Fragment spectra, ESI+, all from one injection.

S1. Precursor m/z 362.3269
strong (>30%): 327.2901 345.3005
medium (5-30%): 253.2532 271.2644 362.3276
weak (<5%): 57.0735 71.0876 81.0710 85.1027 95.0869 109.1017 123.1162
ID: Likely the lipid MG 17:0 (C20H40O4, [M+NH4]+). (p = 0.83). RT = 185 s.
Peak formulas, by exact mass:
- 253.2532 C17H33O+
- 271.2644 C17H35O2+ loss of C3H9NO2
- 327.2901 C20H39O3+ loss of H2O + NH3
- 345.3005 C20H41O4+ loss of NH3
- 362.3276 C20H44NO4+ precursor

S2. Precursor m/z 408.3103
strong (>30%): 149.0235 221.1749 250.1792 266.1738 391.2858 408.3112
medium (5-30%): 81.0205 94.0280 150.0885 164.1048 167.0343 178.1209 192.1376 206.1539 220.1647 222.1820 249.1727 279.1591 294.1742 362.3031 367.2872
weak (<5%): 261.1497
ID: Ion formula C24H42NO4+; adduct and structure open. Likely class: Benzene and substituted derivatives. A better scan would help confirm this. (p = 0.95). RT = 193 s.
Peak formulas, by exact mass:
- 149.0235 C8H5O3+
- 167.0343 C8H7O4+
- 192.1376 C12H18NO+
- 206.1539 C13H20NO+
- 221.1749 C11H25O4+
- 250.1792 C15H24NO2+
- 266.1738 C15H24NO3+
- 279.1591 C16H23O4+
- 367.2872 C22H39O4+ loss of C2H3N
- 391.2858 C24H39O4+ loss of NH3
- 408.3112 C24H42NO4+ precursor

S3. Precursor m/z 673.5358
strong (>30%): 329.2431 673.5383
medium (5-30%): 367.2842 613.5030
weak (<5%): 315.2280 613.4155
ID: Candidate ion formulas, none certain: C37H73N2O8+ 0.17. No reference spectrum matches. RT = 189 s

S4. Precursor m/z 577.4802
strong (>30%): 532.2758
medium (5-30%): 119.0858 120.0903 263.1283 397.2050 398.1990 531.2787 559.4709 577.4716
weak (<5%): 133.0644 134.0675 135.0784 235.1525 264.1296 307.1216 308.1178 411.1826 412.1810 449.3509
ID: Best ion formula, uncertain: C36H65O5+. A better scan would help confirm this. Much of the strong signal is not assigned to this ion. RT = 178 s

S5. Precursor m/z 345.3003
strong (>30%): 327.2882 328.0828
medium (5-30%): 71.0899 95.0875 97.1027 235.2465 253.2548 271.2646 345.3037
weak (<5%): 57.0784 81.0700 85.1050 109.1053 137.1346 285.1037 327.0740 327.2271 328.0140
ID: Tentatively the lipid MG 17:0 (C20H40O4, [M+H]+). A better scan would help confirm this. (p = 0.50). RT = 185 s.
Peak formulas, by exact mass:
- 253.2548 C17H33O+ loss of C3H8O3
- 271.2646 C17H35O2+ loss of C3H6O2
- 327.2882 C20H39O3+ loss of H2O
- 345.3037 C20H41O4+ precursor

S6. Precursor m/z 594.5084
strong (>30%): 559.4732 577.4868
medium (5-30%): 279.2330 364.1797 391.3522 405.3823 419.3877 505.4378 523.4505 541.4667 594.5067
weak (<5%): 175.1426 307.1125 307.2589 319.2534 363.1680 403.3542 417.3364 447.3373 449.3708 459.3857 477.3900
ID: Ion C36H68NO5+, likely [M+NH4]+ of C36H64O5; structure open. (p = 0.84). RT = 188 s.
Peak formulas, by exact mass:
- 279.2330 C18H31O2+
- 419.3877 C28H51O2+
- 505.4378 C36H57O+ loss of H11NO4
- 523.4505 C36H59O2+ loss of H9NO3
- 559.4732 C36H63O4+ loss of H2O + NH3
- 577.4868 C36H65O5+ loss of NH3
- 594.5067 C36H68NO5+ precursor

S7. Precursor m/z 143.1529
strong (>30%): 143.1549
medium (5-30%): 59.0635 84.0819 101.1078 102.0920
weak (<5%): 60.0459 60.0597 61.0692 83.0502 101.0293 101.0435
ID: Ion C8H19N2+, likely [M+H]+ of C8H18N2; structure open. RT = 185 s

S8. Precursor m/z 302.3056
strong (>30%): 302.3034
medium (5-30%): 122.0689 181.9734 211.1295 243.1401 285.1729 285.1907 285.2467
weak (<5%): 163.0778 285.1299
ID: Best ion formula, uncertain: C18H40NO2+. RT = 185 s

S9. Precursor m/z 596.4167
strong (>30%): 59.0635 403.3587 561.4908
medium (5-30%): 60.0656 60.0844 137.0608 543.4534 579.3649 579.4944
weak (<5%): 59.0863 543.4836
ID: Ion formula C33H58NO8+; adduct and structure open. A better scan would help confirm this. RT = 179 s

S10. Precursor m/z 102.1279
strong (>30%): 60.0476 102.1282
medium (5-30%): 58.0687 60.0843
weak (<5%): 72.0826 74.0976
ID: Best ion formula, uncertain: C6H16N+. RT = 200 s

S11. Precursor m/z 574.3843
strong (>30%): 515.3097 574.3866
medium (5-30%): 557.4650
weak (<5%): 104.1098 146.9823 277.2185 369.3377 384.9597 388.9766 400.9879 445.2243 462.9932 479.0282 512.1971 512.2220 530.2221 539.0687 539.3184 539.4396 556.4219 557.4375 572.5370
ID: Ion C28H58NNaO7P+, likely [M+Na]+ of C28H58NO7P; structure open. Likely class: Glycerophospholipids. A better scan would help confirm this. (p = 0.79). RT = 194 s.
Peak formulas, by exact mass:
- 146.9823 C2H5NaO4P+
- 277.2185 C18H29O2+
- 369.3377 C23H45O3+
- 515.3097 C25H49NaO7P+ loss of C3H9N
- 574.3866 C28H58NNaO7P+ precursor

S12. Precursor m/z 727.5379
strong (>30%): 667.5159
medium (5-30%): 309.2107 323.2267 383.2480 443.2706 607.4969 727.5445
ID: Precursor loses C2H4O2 to 667.5159. Candidate ion formulas, none certain: C40H76N2O7P+ 0.24. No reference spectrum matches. RT = 191 s

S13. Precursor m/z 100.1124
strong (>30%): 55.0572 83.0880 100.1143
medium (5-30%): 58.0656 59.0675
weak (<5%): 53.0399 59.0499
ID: Precursor loses C3H6 to 58.0656. Low-mass fragments fit 58.0656 C3H8N+. No confident formula. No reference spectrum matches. RT = 182 s

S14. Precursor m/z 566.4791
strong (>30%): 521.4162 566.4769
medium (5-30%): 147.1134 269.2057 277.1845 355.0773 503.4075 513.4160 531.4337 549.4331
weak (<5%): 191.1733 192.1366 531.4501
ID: Best ion formula, uncertain: C34H64NO5+. A better scan would help confirm this. RT = 178 s

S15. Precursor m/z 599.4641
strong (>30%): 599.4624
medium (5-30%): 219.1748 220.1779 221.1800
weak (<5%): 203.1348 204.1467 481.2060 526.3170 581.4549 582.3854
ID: Best ion formula, uncertain: C36H64NaO5+. Another ion of the same compound would help confirm this. RT = 189 s

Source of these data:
Method: positive ion mode
Run type: pooled QC
Study: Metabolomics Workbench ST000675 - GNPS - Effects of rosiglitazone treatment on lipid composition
Tags: Metabolomics Workbench, ST000675, MS analysis
